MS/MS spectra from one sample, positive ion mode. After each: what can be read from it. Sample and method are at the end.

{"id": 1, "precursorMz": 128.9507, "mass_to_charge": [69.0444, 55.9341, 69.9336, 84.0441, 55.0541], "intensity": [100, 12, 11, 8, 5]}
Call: Tentative composition C2H3Cl2O2+. This spectrum alone may not be enough to confirm it. Much of the strong signal is not assigned to this ion. Retention 8.2 min.

{"id": 2, "precursorMz": 209.0808, "precursorCharge": "1+", "mass_to_charge": [106.0418, 91.0546, 121.0654, 95.0495, 103.0547, 78.0467, 55.0181, 149.0607, 93.0702, 65.0388, 97.0652, 137.0606, 89.0389, 79.0544, 75.0443, 134.0370, 93.0339, 85.0288, 117.0341, 107.0496, 131.0499, 109.0654, 67.0544, 117.9602, 148.0530, 125.0603, 153.0921, 77.0389], "intensity": [100, 78, 66, 52, 34, 30, 27, 26, 21, 19, 17, 14, 13, 13, 12, 12, 12, 10, 10, 9, 9, 8, 8, 8, 7, 7, 6, 5], "label": ["C7H6O+•", "C7H7+", "C8H9O+", "C6H7O+", "C8H7+", "C6H6+•", "C3H3O+", "", "C7H9+", "C5H5+", "C6H9O+", "", "C7H5+", "C6H7+", "C3H7O2+", "", "C6H5O+", "C4H5O2+", "C8H5O+", "C7H7O+", "", "C7H9O+", "C5H7+", "", "", "C7H9O2+", "", "C6H5+"]}
Call: Likely formula C11H12O4 ([M+H]+, ion C11H13O4+). Retention 6.8 min.

{"id": 3, "precursorMz": 400.1503, "precursorCharge": "1+", "mass_to_charge": [253.0607, 309.0508, 281.0560, 254.0683], "intensity": [100, 71, 18, 8], "label": ["C14H9N2O3+", "", "C15H9N2O4+", ""]}
Call: Tentative composition C20H22N3O6+. Retention 6.7 min.

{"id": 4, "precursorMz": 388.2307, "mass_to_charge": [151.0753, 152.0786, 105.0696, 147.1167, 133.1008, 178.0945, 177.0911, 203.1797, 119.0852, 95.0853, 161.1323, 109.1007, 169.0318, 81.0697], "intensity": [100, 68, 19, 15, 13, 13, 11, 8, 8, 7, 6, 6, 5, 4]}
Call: By mass alone: 161.1323 C12H17+, 151.0753 C9H11O2+, 147.1167 C11H15+, 133.1008 C10H13+, 119.0852 C9H11+, 109.1007 C8H13+, 105.0696 C8H9+, 95.0853 C7H11+. Retention 8.9 min.

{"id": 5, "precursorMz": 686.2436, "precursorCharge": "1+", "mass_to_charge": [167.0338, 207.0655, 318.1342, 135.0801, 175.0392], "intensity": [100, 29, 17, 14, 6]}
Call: By mass alone: 135.0801 C9H11O+. Candidate ion formulas, none certain: C34H40NO14+, score 0.37. Retention 7.4 min.

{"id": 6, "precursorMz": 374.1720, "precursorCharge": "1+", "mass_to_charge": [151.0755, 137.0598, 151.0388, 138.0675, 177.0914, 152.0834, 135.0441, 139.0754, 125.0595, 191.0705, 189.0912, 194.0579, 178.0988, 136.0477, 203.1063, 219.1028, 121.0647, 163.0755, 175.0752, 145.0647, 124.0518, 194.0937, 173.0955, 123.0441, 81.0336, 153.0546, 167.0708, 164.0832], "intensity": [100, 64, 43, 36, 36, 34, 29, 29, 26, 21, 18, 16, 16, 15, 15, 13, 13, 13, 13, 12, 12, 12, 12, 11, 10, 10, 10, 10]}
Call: By mass alone: 153.0546 C8H9O3+, 151.0755 C9H11O2+, 139.0754 C8H11O2+, 137.0598 C8H9O2+, 125.0595 C7H9O2+, 123.0441 C7H7O2+, 121.0647 C8H9O+, 81.0336 C5H5O+. Candidate ion formulas, none certain: C17H29NO6P+, score 0.08. Retention 7.2 min.

{"id": 7, "precursorMz": 417.1545, "precursorCharge": "1+", "mass_to_charge": [167.0703, 181.0494, 191.0701, 173.0598, 131.0494, 163.0753, 145.0641, 233.0806, 205.0860, 158.1179], "intensity": [100, 50, 26, 23, 9, 6, 6, 5, 5, 4], "label": ["C9H11O3+", "C9H9O4+", "C11H11O3+", "C11H9O2+", "C9H7O+", "C10H11O2+", "C10H9O+", "C13H13O4+", "C12H13O3+", ""]}
Call: [M+H-H2O]+ of C22H26O9; best candidate, uncertain: Ciwujiatone, COc1cc(C(=O)C2COC(c3cc(OC)c(O)c(OC)c3)C2CO)cc(OC)c1O. Class: Furanoid lignans. Retention 6.9 min.
Structure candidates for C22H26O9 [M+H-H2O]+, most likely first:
  Ciwujiatone, COc1cc(C(=O)C2COC(c3cc(OC)c(O)c(OC)c3)C2CO)cc(OC)c1O, p=0.58
  COc1cc(C2OCC3C2COC3(O)c2cc(OC)c(O)c(OC)c2)cc(OC)c1O (in silico), p=0.03
  something else, p=0.39

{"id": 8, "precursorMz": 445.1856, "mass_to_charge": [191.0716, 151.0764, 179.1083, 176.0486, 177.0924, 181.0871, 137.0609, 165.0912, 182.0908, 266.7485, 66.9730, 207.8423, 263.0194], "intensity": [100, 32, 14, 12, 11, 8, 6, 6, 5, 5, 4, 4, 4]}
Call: Tentative composition C24H29O8+. Another ion of the same compound would help confirm this. Retention 8.1 min.

{"id": 9, "precursorMz": 755.2177, "precursorCharge": "1+", "mass_to_charge": [271.0600, 207.0647, 175.0390], "intensity": [100, 38, 12], "label": ["C15H11O5+", "C11H11O4+", "C10H7O3+"]}
Call: The ion is C37H39O17+. A better scan would help confirm this. Retention 6.6 min.

{"id": 10, "precursorMz": 257.0811, "precursorCharge": "1+", "mass_to_charge": [153.0180, 131.0490, 103.0539, 115.9635, 79.0542, 127.0348], "intensity": [100, 60, 23, 9, 7, 5], "label": ["C7H5O4+", "C9H7O+", "C8H7+", "", "C6H7+", ""]}
Call: Likely formula C15H12O4 ([M+H]+, ion C15H13O4+). Retention 8.9 min.
Structure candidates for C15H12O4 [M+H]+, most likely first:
  O=C1CC(=C2C=CCC=C2)Oc2cc(O)cc(O)c21 (in silico), p=0.12
  O=C1C=C(O)CC(=O)C1=C(O)C=Cc1ccccc1 (in silico), p=0.08
  something else, p=0.80

{"id": 11, "precursorMz": 337.1069, "precursorCharge": "1+", "mass_to_charge": [177.0911, 165.0910, 149.0597, 161.0597, 135.0441, 131.0492, 151.0754, 189.0911, 173.0596, 289.0856, 261.0901, 146.0730, 103.0543, 150.0673, 185.0596, 201.0911, 306.1256, 231.0800, 121.0654, 151.0389, 199.0747], "intensity": [100, 99, 79, 74, 56, 56, 47, 25, 13, 13, 11, 10, 9, 8, 7, 6, 6, 5, 5, 4, 4], "label": ["", "", "C9H9O2+", "C10H9O2+", "C8H7O2+", "C9H7O+", "C9H11O2+", "C12H13O2+", "C11H9O2+", "C19H13O3+", "C18H13O2+", "C10H10O+•", "C8H7+", "", "C12H9O2+", "C13H13O2+", "", "C17H11O+", "C8H9O+", "C8H7O3+", "C13H11O2+"]}
Call: The ion is C20H17O5+. Class: Furanoid lignans. Retention 9.3 min.

{"id": 12, "precursorMz": 371.1487, "mass_to_charge": [135.0439, 151.0753, 177.0912, 149.0597], "intensity": [100, 17, 11, 5], "label": ["C8H7O2+", "C9H11O2+", "C11H13O2+", "C9H9O2+"]}
Call: [M+H]+ of C21H22O6; a weak lead is Kusunokinin, COc1ccc(CC2COC(=O)C2Cc2ccc3c(c2)OCO3)cc1OC or something close to it. Retention 8.7 min.
Structure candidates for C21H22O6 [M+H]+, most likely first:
  Kusunokinin, COc1ccc(CC2COC(=O)C2Cc2ccc3c(c2)OCO3)cc1OC, p=0.50
  COc1ccc(CC2COC(=O)C2Cc2cccc3c2OCO3)cc1OC, p=0.04
  something else, p=0.46

{"id": 13, "precursorMz": 401.1960, "precursorCharge": "1+", "mass_to_charge": [167.0700, 177.0908, 181.0857, 182.0891, 151.0751, 183.0910, 207.0650, 146.0724, 121.0646, 189.0904, 152.0787], "intensity": [100, 50, 50, 42, 40, 28, 9, 7, 7, 6, 6], "label": ["C9H11O3+", "C11H13O2+", "C10H13O3+", "", "C9H11O2+", "", "C11H11O4+", "", "C8H9O+", "C12H13O2+", ""]}
Call: Likely formula C23H28O6 ([M+H]+, ion C23H29O6+). Retention 8.1 min.

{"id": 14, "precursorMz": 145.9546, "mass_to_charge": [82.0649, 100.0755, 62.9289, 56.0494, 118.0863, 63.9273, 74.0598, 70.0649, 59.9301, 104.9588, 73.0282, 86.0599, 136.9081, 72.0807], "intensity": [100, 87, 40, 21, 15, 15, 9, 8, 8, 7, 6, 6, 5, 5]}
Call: Not annotated. Retention 9.0 min.

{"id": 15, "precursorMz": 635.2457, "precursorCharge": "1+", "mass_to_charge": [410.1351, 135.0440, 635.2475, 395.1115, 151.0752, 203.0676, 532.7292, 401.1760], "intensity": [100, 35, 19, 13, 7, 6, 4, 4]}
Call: Candidate ion formulas, none certain: C33H40NaO11+, score 0.59. The first would be C33H40O11 as [M+Na]+. Under C33H40NaO11+: fragment formulas: 401.1760 C17H30NaO9+, 395.1115 C22H19O7+, 203.0676 C10H12NaO3+, 151.0752 C9H11O2+, 135.0440 C8H7O2+. Retention 8.7 min.

{"id": 16, "precursorMz": 550.3011, "precursorCharge": "1+", "mass_to_charge": [370.2382, 388.2491, 342.2443, 352.2264, 85.0281, 288.1591, 220.0971, 272.0622, 97.0282], "intensity": [100, 24, 13, 13, 10, 7, 6, 5, 4], "label": ["C23H32NO3+", "C23H34NO4+", "", "C23H30NO2+", "C4H5O2+", "C17H22NO3+", "C12H14NO3+", "", "C5H5O2+"]}
Call: Tentative composition C29H44NO9+. Retention 7.6 min.

{"id": 17, "precursorMz": 371.0872, "precursorCharge": "1+", "mass_to_charge": [269.0556, 297.0502, 241.0608, 167.0696, 137.0593, 217.0858, 253.0606, 255.0398, 111.0438, 101.0593, 279.0409, 325.0452, 129.0539], "intensity": [100, 14, 12, 10, 9, 7, 6, 6, 6, 6, 5, 4, 4], "label": ["C14H9N2O4+", "C15H9N2O5+", "C13H9N2O3+", "", "C8H9O2+", "", "C14H9N2O3+", "C13H7N2O4+", "C6H7O2+", "", "", "C16H9N2O6+", "C6H9O3+"]}
Call: Tentative composition C18H15N2O7+. Retention 6.6 min.

{"id": 18, "precursorMz": 216.1384, "mass_to_charge": [131.0490, 86.0962, 103.0539, 69.0697, 133.9298, 112.0755, 92.9034], "intensity": [100, 24, 24, 10, 7, 4, 4], "label": ["C9H7O+", "C5H12N+", "C8H7+", "C5H9+", "", "C6H10NO+", ""]}
Call: [M+H]+ of C14H17NO; best candidate, uncertain: N-Cinnamoylpiperidine, O=C(C=Cc1ccccc1)N1CCCCC1. Retention 8.8 min.
Structure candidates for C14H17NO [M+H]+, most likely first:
  N-Cinnamoylpiperidine, O=C(C=Cc1ccccc1)N1CCCCC1, p=0.52
  C=CCCCNC(=O)C=Cc1ccccc1 (in silico), p=0.03
  something else, p=0.45

{"id": 19, "precursorMz": 432.2377, "precursorCharge": "1+", "mass_to_charge": [181.0859, 167.0702, 137.0597, 151.0752], "intensity": [100, 39, 11, 11], "label": ["C10H13O3+", "C9H11O3+", "C8H9O2+", "C9H11O2+"]}
Call: Tentative composition C24H34NO6+. Retention 7.2 min.

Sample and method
Organism or sample type: Piper
MS platform: Orbitrap ID-X
Preparation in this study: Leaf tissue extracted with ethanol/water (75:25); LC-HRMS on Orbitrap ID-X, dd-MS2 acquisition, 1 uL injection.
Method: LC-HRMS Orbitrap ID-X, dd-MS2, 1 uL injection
Material: leaf
Extract: ethanol/water 75:25
Dataset: Piper Plants LC-HRMS Screening
